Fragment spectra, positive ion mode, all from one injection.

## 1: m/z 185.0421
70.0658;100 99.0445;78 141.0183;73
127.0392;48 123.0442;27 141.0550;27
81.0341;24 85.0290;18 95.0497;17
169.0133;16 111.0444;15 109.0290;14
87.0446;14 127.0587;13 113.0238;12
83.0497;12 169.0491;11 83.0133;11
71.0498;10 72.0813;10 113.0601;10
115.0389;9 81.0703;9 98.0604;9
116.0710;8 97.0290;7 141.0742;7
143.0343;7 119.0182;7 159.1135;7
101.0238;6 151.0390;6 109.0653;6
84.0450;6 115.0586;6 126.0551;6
By mass alone: 143.0343 C6H7O4+, 141.0183 C6H5O4+, 115.0389 C5H7O3+, 113.0601 C6H9O2+, 113.0238 C5H5O3+, 101.0238 C4H5O3+, 99.0445 C5H7O2+, 87.0446 C4H7O2+, 85.0290 C4H5O2+, 83.0497 C5H7O+. RT 6.5 min.

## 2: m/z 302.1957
102.0918;100[C5H12NO+] 103.0950;51 124.1204;21
123.1170;16[C9H15+] 81.0705;13[C6H9+] 84.0813;9[C5H10N+]
86.0970;9[C5H12N+] 82.0738;7 72.0814;7[C4H10N+]
182.0265;5 85.0847;5 186.1684;5
87.1003;5 128.1071;4 158.9963;3
177.0072;2 95.0860;2 150.0187;2
129.1104;2
[M+H]+ of C15H27NO5; best candidate, uncertain: CC1(C)CC(OC(=O)CCC(=O)O)CC(C)(C)N1CCO. RT 6.4 min.
Chance of each structure for C15H27NO5 [M+H]+: 61% CC1(C)CC(OC(=O)CCC(=O)O)CC(C)(C)N1CCO; 5% CC1(C)CC(O)CC(C)(C)N1CCOC(=O)CCC(=O)O; 4% CCON1C(C)(C)CC(OC(=O)CCC(=O)O)CC1(C)C; 3% CC(O)N1C(C)(C)CC(OC(=O)CCC(=O)O)CC1(C)C; 27% not listed

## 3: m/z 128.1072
86.0969;100[C5H12N+ (C2H2O lost)] 110.0320;80 128.1070;74[precursor]
86.0606;56[C4H8NO+ (C3H6 lost)] 82.0374;39 82.0657;14[C5H8N+ (C2H6O lost)]
72.0450;14[C3H6NO+ (C4H8 lost)] 81.0341;9 111.0273;6
100.0761;5[C5H10NO+ (C2H4 lost)] 110.0604;4 98.0128;4
72.0531;4 100.0477;4 82.0732;3
89.0077;3 71.0498;3 85.0653;3
70.0658;2 114.0550;2 110.0684;2
91.0049;2
Likely formula C7H13NO ([M+H]+, ion C7H14NO+). RT 6.5 min.

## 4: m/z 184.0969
126.0551;100[C6H8NO2+ (C3H6O lost)] 114.0552;59[C5H8NO2+ (C4H6O lost)] 140.0706;55[C7H10NO2+ (C2H4O lost)]
85.0290;34[C4H5O2+ (C5H9NO lost)] 112.0760;31[C6H10NO+ (C3H4O2 lost)] 98.0605;30[C5H8NO+ (C4H6O2 lost)]
84.0450;29[C4H6NO+] 140.1434;23 70.0658;22[C4H8N+]
88.0398;20[C3H6NO2+ (C6H8O lost)] 144.0656;15[C6H10NO3+ (C3H4 lost)] 168.0651;12[C8H10NO3+ (CH4 lost)]
116.0708;12[C5H10NO2+ (C4H4O lost)] 154.0498;9[C7H8NO3+ (C2H6 lost)] 138.0549;7[C7H8NO2+ (C2H6O lost)]
126.0911;7[C7H12NO+ (C2H2O2 lost)] 112.0400;6[C5H6NO2+ (C4H8O lost)] 96.0447;6[C5H6NO+ (C4H8O2 lost)]
81.0706;6[C6H9+] 86.0606;6[C4H8NO+ (C5H6O2 lost)] 124.0757;5[C7H10NO+ (C2H4O2 lost)]
140.0341;5[C6H6NO3+ (C3H8 lost)] 100.0397;5[C4H6NO2+ (C5H8O lost)] 158.0809;5[C7H12NO3+ (C2H2 lost)]
122.0601;5[C7H8NO+ (C2H6O2 lost)] 168.1022;4 84.0814;4[C5H10N+]
144.1020;4 128.0344;4[C5H6NO3+ (C4H8 lost)] 99.0080;4[C4H3O3+ (C5H11N lost)]
124.0399;4 99.0445;4 127.0396;4
94.0656;4 70.0294;3 130.0497;3
Best ion formula, uncertain: C9H14NO3+. RT 6.6 min.

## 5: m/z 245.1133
70.0658;100[C4H8N+] 71.0692;53 182.1005;26
113.0794;22 112.0761;16[C6H10NO+] 114.0552;13[C5H8NO2+]
86.0607;13[C4H8NO+] 99.0445;13[C5H7O2+] 116.0708;12[C5H10NO2+]
84.0450;12[C4H6NO+] 154.0322;9 121.0845;9
98.0605;9[C5H8NO+] 200.0388;9 126.0551;8[C6H8NO2+]
120.0809;7[C8H10N+] 115.0589;7 117.0747;7
181.0969;6[C9H13N2O2+ (CH2O2 + H2O lost)] 204.1064;6 128.0708;6[C6H10NO2+]
130.0500;6[C5H8NO3+] 200.0708;6 88.0397;5[C3H6NO2+]
200.0917;5[C9H14NO4+ (CH3NO lost)] 228.0870;5[C10H14NO5+ (NH3 lost)] 72.0813;5[C4H10N+]
154.0863;5[C8H12NO2+ (C2H5NO3 lost)] 96.0449;5[C5H6NO+] 74.0607;4[C3H8NO+]
144.0657;4[C6H10NO3+] 182.0816;4[C9H12NO3+ (CH5NO2 lost)] 186.0761;4[C8H12NO4+ (C2H5NO lost)]
100.0762;4[C5H10NO+] 81.0341;4 126.0745;4
Best ion formula, uncertain: C10H17N2O5+. Class: Carboxylic acids and derivatives. RT 6.6 min.
Chance of each structure for C10H16N2O5 [M+H]+: 9% Prolylglutamic acid, O=C(O)CCC(NC(=O)C1CCCN1)C(=O)O; 7% Glu-Pro, NC(CCC(=O)O)C(=O)N1CCCC1C(=O)O; 84% not listed

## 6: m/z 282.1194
152.0567;100[C5H6N5O+] 70.0658;93[C4H8N+] 150.0775;90[C6H8N5+]
236.0554;82 84.0450;73[C4H6NO+] 181.0974;54[C9H13N2O2+]
209.0922;54[C10H13N2O3+ (CH3N3O lost)] 137.0457;49[C5H5N4O+] 220.0590;45[C9H8N4O3+•]
178.0500;45[C9H8NO3+] 140.0344;37[C6H6NO3+] 151.0818;32
138.0496;27 95.0133;23[C5H3O2+] 266.0659;23
81.0341;19[C5H5O+] 130.0652;14[C9H8N+] 125.0234;14[C6H5O3+]
130.0498;12[C5H8NO3+] 125.0709;12[C6H9N2O+] 248.0923;11
168.0291;11[C7H6NO4+] 192.0293;11[C9H6NO4+ (C2H10N4 lost)] 124.0760;11[C7H10NO+]
110.0240;10[C5H4NO2+] 76.0400;10[C2H6NO2+] 266.1017;10
86.0970;10[C5H12N+] 248.0558;9 124.0394;9[C6H6NO2+]
121.0650;9[C8H9O+] 99.0554;9[C4H7N2O+] 173.0925;9[C7H13N2O3+]
252.0857;8 72.0812;8[C4H10N+] 155.0818;8[C7H11N2O2+]
Best ion formula, uncertain: C11H16N5O4+. RT 6.4 min.

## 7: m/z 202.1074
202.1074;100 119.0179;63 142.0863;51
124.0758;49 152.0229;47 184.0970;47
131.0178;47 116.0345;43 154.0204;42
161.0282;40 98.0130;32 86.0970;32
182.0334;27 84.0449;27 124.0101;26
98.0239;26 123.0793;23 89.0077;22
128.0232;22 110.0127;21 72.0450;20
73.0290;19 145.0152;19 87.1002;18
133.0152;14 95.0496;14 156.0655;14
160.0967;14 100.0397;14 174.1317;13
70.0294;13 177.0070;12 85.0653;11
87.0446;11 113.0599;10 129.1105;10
Composition C9H16NO4+; not identified further. RT 6.3 min.

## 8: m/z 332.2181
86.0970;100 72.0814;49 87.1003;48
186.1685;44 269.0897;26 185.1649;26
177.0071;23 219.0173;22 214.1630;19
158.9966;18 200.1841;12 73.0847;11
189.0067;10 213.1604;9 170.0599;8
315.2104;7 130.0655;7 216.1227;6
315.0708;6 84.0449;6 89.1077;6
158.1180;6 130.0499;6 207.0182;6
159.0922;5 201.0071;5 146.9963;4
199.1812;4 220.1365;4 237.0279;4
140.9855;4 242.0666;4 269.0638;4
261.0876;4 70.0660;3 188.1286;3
Likely formula C15H29N3O5 ([M+H]+, ion C15H30N3O5+). RT 6.5 min.

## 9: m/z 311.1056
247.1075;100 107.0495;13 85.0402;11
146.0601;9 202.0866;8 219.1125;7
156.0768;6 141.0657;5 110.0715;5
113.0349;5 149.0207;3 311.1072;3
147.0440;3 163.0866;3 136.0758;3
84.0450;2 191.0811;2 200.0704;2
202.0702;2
Formula candidates: C14H19N2O4S+ (score 0.11, explains 78%). By mass alone: 156.0768 C6H10N3O2+, 141.0657 C6H9N2O2+, 110.0715 C5H8N3+, 107.0495 C7H7O+, 85.0402 C3H5N2O+. RT 6.4 min.

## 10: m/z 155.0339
81.0341;100[C5H5O+ (C2H2O3 lost)] 71.0499;89[C4H7O+ (C3O3 lost)] 99.0445;49[C5H7O2+ (C2O2 lost)]
109.0287;47[C6H5O2+ (CH2O2 lost)] 155.0339;20[precursor] 127.0391;16[C6H7O3+ (CO lost)]
83.0134;9[C4H3O2+ (C3H4O2 lost)] 81.0705;7 127.0867;6
137.0234;6[C7H5O3+ (H2O lost)] 109.0652;4 79.0548;3
111.0080;2 85.0290;2 137.0599;2
95.0496;2 99.0919;2 98.9847;2
[M+H]+ of C7H6O4; best candidate, uncertain: patulin, O=C1C=C2C(=CCOC2O)O1. RT 6.6 min.
Chance of each structure for C7H6O4 [M+H]+: 51% patulin, O=C1C=C2C(=CCOC2O)O1; 6% neopatulin, O=C1C=C2COC(O)C=C2O1; 43% not listed

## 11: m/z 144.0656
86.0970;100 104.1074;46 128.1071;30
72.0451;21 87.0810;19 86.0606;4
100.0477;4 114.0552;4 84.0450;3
Composition C6H10NO3+; not identified further. A better scan would help confirm this. Some main peaks are unassigned, so the spectrum may be mixed. RT 6.5 min.

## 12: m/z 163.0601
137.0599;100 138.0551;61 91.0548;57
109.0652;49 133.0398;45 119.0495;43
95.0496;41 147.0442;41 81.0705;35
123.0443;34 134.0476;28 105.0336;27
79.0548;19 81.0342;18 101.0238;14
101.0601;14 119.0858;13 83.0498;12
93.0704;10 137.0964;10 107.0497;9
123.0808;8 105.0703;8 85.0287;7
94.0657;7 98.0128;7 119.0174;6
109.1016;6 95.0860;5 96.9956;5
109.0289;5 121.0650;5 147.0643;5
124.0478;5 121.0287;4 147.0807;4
Composition C6H11O5+; not identified further. A better scan would help confirm this. Some main peaks are unassigned, so the spectrum may be mixed. RT 6.5 min.

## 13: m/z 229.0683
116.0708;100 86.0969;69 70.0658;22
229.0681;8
No annotation. RT 6.4 min.

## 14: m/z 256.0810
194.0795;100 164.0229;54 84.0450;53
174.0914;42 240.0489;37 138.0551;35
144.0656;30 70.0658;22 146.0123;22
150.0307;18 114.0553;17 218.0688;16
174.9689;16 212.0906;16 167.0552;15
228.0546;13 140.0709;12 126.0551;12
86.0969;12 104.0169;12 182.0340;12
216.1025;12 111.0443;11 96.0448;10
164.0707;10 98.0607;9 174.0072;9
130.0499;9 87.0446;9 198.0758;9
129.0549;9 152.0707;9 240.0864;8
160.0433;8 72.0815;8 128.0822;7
Composition C11H14NO6+; not identified further. A better scan would help confirm this. RT 6.6 min.

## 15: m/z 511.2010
267.0951;100[C10H16N2NaO5+] 239.1002;33[C9H16N2NaO4+] 180.0631;28[C7H11NNaO3+]
138.0529;3 163.0837;2
Best ion formula, uncertain: C20H32N4NaO10+. RT 6.4 min.

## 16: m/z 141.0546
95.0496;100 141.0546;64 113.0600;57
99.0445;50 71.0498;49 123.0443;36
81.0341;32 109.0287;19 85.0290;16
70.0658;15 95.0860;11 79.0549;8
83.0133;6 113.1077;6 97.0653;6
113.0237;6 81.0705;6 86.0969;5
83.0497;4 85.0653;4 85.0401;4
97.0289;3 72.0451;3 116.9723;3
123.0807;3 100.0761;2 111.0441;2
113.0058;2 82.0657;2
Precursor loses H2O to 123.0443, CO to 113.0600, C2H2O to 99.0445, CH2O2 to 95.0496. By mass alone: 123.0443 C7H7O2+, 113.0600 C6H9O2+, 113.0237 C5H5O3+, 109.0287 C6H5O2+, 99.0445 C5H7O2+, 97.0653 C6H9O+, 95.0496 C6H7O+, 85.0290 C4H5O2+, 83.0133 C4H3O2+. RT 6.5 min.

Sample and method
Organism listed for the study: Streptomyces
Mass spectrometer: Q Exactive
Study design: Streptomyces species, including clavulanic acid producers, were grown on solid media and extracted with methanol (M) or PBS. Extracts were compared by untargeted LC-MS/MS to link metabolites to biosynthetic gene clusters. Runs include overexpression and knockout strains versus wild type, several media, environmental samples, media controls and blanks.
This injection: extract: methanol; genotype: wild type
Project: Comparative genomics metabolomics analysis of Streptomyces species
